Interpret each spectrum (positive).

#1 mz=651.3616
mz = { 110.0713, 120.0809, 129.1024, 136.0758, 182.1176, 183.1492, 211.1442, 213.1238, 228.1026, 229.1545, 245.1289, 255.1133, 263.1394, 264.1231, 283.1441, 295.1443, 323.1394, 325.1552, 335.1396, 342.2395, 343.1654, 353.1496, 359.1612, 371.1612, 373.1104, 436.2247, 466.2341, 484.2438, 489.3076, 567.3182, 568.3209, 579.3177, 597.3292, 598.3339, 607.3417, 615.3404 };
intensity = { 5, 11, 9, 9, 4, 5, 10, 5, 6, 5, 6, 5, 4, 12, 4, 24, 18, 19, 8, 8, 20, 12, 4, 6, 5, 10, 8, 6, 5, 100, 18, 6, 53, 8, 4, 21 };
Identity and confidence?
Neutral losses: 2 H2O to 615.3404, 3 H2O to 597.3292. Low-mass fragments fit 136.0758 C8H10NO+, 110.0713 C5H8N3+. RT = 3.7 min

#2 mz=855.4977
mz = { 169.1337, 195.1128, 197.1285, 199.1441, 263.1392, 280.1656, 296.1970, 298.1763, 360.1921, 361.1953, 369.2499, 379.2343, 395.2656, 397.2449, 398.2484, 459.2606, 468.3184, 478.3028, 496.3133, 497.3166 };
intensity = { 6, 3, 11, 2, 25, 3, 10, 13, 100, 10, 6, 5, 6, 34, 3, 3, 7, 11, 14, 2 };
ion = ["C9H17N2O+", "", "C10H17N2O2+", "", "C14H19N2O3+", "", "C15H26N3O3+", "C14H24N3O4+", "", "", "", "", "", "", "", "", "", "", "", ""]
Annotation?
Tentatively CC(C)C(NC(=O)C(NC(=O)C1CCCN1C(=O)C(N)C(C)O)C(C)C)C(=O)NC(C(=O)N1CCCC1C(=O)N1CCCC1C(=O)NC(Cc1ccccc1)C(=O)O)C(C)C or a related isomer (C43H66N8O10, [M+H]+). Class: Polypeptides. Confidence 0.63. RT = 3.8 min.
Ranked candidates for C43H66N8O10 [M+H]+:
  CC(C)C(NC(=O)C(NC(=O)C1CCCN1C(=O)C(N)C(C)O)C(C)C)C(=O)NC(C(=O)N1CCCC1C(=O)N1CCCC1C(=O)NC(Cc1ccccc1)C(=O)O)C(C)C, p=0.63
  other, p=0.37

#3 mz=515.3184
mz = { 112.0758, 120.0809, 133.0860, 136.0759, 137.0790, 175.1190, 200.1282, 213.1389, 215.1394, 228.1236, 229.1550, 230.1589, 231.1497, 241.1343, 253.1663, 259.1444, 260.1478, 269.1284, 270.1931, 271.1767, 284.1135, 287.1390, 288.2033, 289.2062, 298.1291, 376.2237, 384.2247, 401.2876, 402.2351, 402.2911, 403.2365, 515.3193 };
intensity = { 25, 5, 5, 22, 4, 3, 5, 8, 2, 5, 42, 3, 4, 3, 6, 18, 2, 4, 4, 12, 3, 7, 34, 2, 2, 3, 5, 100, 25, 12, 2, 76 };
ion = ["C6H10NO+", "", "C6H13O3+", "C8H10NO+", "", "", "C10H18NO3+", "C14H17N2+", "", "", "C11H21N2O3+", "", "", "", "C12H21N4O2+", "C15H19N2O2+", "", "", "C12H24N5O2+", "C12H23N4O3+", "", "", "C12H26N5O3+", "", "", "", "C17H30N5O5+", "C18H37N6O4+", "C17H32N5O6+", "", "", "precursor"]
Best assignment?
C23H43N6O7+; most likely C23H42N6O7 as [M+H]+. No structure assigned. Confidence 0.80. RT = 3.7 min

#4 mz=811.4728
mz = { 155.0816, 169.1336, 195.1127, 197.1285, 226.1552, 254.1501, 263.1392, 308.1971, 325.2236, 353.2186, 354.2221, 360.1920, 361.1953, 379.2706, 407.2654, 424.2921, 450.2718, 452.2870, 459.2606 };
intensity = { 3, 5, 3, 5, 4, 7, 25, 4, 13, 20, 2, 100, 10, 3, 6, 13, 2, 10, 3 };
ion = ["", "C9H17N2O+", "", "C10H17N2O2+", "", "C12H20N3O3+", "C14H19N2O3+", "C16H26N3O3+", "", "", "", "", "", "", "", "", "", "", ""]
What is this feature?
Ion formula probably C41H63N8O9+. Confidence 0.76. RT = 3.7 min

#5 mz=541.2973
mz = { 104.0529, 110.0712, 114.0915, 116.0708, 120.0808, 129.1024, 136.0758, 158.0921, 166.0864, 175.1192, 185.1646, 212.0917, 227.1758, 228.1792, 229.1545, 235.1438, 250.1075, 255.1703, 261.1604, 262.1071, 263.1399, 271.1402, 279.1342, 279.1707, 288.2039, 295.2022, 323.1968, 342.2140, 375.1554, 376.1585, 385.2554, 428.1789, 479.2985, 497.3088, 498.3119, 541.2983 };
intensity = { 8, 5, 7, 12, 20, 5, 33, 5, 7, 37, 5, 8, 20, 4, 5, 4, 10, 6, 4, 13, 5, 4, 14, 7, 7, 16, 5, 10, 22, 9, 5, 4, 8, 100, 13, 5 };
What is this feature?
Neutral losses: CO2 to 497.3088. Low-mass fragments fit 136.0758 C8H10NO+, 116.0708 C5H10NO2+, 114.0915 C6H12NO+. Often a marker: 136.0758 (tyrosine immonium); isomers are possible. RT = 3.7 min

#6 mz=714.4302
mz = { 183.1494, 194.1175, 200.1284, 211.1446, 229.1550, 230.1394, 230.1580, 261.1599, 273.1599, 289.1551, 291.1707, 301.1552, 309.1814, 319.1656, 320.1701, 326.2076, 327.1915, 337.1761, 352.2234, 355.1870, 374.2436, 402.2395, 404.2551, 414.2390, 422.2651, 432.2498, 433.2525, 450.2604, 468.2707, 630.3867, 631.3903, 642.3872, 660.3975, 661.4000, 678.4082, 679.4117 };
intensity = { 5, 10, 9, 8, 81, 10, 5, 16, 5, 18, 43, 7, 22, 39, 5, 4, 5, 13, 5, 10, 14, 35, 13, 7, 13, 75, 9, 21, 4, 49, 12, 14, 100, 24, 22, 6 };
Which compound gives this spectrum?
Neutral losses: 2 H2O to 678.4082, 3 H2O to 660.3975. RT = 3.7 min

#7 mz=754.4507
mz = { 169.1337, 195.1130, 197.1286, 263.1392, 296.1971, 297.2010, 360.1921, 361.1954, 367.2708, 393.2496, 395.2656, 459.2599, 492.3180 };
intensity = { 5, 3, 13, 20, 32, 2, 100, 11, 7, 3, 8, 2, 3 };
ion = ["C9H17N2O+", "", "C10H17N2O2+", "C14H19N2O3+", "C15H26N3O3+", "", "", "", "", "", "", "", ""]
Which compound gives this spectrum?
C39H60N7O8+; most likely C39H59N7O8 as [M+H]+. No structure assigned. Class: Polypeptides. Confidence 0.88. RT = 3.7 min.
Ranked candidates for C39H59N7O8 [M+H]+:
  CC(C)C(N)C(=O)N1CCCC1C(=O)NC(C(=O)NC(C(=O)N1CCCC1C(=O)N1CCCC1C(=O)NC(Cc1ccccc1)C(=O)O)C(C)C)C(C)C (in silico), p=0.12
  other, p=0.88

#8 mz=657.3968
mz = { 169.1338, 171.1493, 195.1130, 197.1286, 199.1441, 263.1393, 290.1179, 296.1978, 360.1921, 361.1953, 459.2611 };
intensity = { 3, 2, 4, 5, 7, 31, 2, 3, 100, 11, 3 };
ion = ["", "", "", "C10H17N2O2+", "C10H19N2O2+", "C14H19N2O3+", "", "", "C19H26N3O4+", "", ""]
Annotation?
[M+H]+ of C34H52N6O7; probably CC(C)C(N)C(=O)NC(C(=O)NC(C(=O)N1CCCC1C(=O)N1CCCC1C(=O)NC(Cc1ccccc1)C(=O)O)C(C)C)C(C)C or a near isomer. Class: Polypeptides. Confidence 0.72. RT = 3.7 min.
Ranked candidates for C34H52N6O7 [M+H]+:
  CC(C)C(N)C(=O)NC(C(=O)NC(C(=O)N1CCCC1C(=O)N1CCCC1C(=O)NC(Cc1ccccc1)C(=O)O)C(C)C)C(C)C, p=0.72
  other, p=0.28

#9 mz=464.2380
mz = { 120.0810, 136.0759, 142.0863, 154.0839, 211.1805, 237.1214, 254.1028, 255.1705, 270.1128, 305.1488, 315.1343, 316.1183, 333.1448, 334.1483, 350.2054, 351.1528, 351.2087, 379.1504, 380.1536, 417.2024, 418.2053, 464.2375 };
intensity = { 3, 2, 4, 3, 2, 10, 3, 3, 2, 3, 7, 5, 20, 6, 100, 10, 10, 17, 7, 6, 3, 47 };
ion = ["", "", "C7H12NO2+", "", "", "C10H18N2NaO3+", "", "", "", "", "", "", "", "", "C16H29N3NaO4+", "C15H24N2NaO6+", "", "", "", "", "", "precursor"]
What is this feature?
C21H35N3NaO7+; most likely C21H35N3O7 as [M+Na]+. No structure assigned. A better scan would help confirm this. Confidence 0.71. RT = 3.7 min

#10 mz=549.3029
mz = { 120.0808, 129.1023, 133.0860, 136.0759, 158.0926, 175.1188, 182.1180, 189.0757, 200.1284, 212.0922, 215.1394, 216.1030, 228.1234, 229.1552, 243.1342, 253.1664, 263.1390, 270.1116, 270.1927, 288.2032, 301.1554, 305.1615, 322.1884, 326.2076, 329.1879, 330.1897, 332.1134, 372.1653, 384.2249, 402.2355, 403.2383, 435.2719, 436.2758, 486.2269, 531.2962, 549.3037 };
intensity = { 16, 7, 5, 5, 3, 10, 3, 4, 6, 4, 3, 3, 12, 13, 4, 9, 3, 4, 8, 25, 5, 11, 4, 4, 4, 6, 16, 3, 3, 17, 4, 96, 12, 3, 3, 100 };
ion = ["", "", "", "C8H10NO+", "", "C6H15N4O2+", "", "C8H13O5+", "C10H18NO3+", "", "", "", "C11H18NO4+", "C11H21N2O3+", "C11H19N2O4+", "C12H21N4O2+", "", "", "C12H24N5O2+", "C12H26N5O3+", "C17H21N2O3+", "C15H21N4O3+", "", "C16H28N3O4+", "", "", "C17H18NO6+", "", "", "C17H32N5O6+", "", "C21H35N6O4+", "", "", "", "precursor"]
Which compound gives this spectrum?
C26H41N6O7+; most likely C26H40N6O7 as [M+H]+. No structure assigned. Confidence 0.90. RT = 3.8 min

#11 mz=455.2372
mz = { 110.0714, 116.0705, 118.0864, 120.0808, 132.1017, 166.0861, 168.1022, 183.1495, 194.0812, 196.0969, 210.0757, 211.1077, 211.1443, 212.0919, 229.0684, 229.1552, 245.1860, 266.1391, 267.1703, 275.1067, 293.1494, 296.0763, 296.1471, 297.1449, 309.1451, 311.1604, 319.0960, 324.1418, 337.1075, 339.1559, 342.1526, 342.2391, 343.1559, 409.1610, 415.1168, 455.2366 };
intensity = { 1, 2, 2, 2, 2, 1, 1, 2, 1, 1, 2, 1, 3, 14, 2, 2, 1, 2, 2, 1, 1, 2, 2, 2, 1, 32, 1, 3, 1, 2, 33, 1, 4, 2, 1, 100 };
ion = ["", "C5H10NO2+", "C5H12NO2+", "", "C6H14NO2+", "", "", "C10H19N2O+", "", "", "C10H12NO4+", "", "C11H19N2O2+", "C10H14NO4+", "C8H14NaO6+", "C11H21N2O3+", "", "C14H20NO4+", "C14H23N2O3+", "", "", "", "C13H23NNaO5+", "C14H21N2O5+", "", "C15H23N2O5+", "", "C14H23NNaO6+", "", "", "C14H25NNaO7+", "", "", "", "", "precursor"]
Best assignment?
C20H36N2NaO8+; most likely C20H36N2O8 as [M+Na]+. No structure assigned. Another ion of the same compound would help confirm this. Confidence 0.76. RT = 3.7 min

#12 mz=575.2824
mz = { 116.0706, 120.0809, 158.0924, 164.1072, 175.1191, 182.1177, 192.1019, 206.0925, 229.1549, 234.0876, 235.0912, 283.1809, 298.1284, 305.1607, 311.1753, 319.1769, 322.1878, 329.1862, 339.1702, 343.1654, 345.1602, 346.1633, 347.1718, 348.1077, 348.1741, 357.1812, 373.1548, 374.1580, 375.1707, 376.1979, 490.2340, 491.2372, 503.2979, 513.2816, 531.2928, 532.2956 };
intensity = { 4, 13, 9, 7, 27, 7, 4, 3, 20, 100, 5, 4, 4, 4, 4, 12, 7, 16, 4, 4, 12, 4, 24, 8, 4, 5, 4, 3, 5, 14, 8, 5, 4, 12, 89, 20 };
ion = ["", "", "C6H12N3O2+", "C10H14NO+", "C6H15N4O2+", "C10H16NO2+", "", "", "C11H21N2O3+", "C11H12N3O3+", "", "C18H23N2O+", "", "", "", "C16H23N4O3+", "C15H24N5O3+", "C19H25N2O3+", "", "", "", "", "", "C17H18NO7+", "", "C20H25N2O4+", "", "", "", "", "", "", "C25H39N6O5+ (loss of C2O3)", "C26H37N6O5+ (loss of CH2O3)", "C26H39N6O6+ (loss of CO2)", ""]
Identity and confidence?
Ion formula probably C27H39N6O8+. This spectrum alone may not be enough to confirm it. Confidence 0.75. RT = 3.7 min.
Ranked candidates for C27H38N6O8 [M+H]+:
  NC(=O)CCC(NC(=O)C1CCCN1C(=O)C1CCCN1C(=O)C(N)Cc1ccccc1)C(=O)NC(CO)C(=O)O, p=0.54
  other, p=0.46

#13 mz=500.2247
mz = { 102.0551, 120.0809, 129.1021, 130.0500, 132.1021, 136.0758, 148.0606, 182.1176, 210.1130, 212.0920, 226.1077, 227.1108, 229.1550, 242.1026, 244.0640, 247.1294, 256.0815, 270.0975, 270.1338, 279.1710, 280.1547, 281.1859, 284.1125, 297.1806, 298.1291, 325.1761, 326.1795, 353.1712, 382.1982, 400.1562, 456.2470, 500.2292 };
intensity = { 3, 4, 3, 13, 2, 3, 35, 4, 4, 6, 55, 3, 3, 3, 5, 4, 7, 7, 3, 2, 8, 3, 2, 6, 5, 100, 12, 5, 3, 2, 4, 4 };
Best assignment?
Low-mass fragments fit 148.0606 C5H10NO4+, 130.0500 C5H8NO3+. Ranked ion formulas (unconfirmed): C22H34N3O10+ 0.13. RT = 3.8 min

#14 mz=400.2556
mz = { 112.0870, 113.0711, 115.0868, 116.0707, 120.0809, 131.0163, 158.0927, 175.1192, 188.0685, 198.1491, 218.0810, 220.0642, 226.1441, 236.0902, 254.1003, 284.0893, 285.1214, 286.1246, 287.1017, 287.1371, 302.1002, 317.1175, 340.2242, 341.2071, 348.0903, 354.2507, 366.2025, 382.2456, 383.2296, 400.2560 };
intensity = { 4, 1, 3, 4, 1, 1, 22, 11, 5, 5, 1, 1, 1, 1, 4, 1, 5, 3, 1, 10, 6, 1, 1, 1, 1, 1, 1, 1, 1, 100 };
ion = ["C5H10N3+", "", "C5H11N2O+", "C5H10NO2+", "", "", "C6H12N3O2+", "C6H15N4O2+", "", "C11H20NO2+", "", "", "C12H20NO3+", "", "C10H14N4O4+•", "", "", "", "", "", "", "", "", "C17H29N2O5+ (loss of CH5N3)", "", "", "", "C18H32N5O4+ (loss of H2O)", "C18H31N4O5+ (loss of NH3)", "precursor"]
Annotation?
C18H34N5O5+; most likely C18H33N5O5 as [M+H]+. No structure assigned. Confidence 0.85. RT = 3.8 min

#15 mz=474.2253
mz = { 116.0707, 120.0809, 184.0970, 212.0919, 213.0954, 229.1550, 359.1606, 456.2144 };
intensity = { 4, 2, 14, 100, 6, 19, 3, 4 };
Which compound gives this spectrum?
Ranked ion formulas (unconfirmed): C24H32N3O7+ 0.10. RT = 3.8 min

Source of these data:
Species: Chitinophaga sp. CF118
MS platform: Q Exactive
Medium: R2A
Strain: Chitinophaga sp. CF118
Extract: methanol-water (1:1)
Material: culture supernatant
Method: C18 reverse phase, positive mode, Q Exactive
Dataset: Populus trees 153 microbial isolates
Accession: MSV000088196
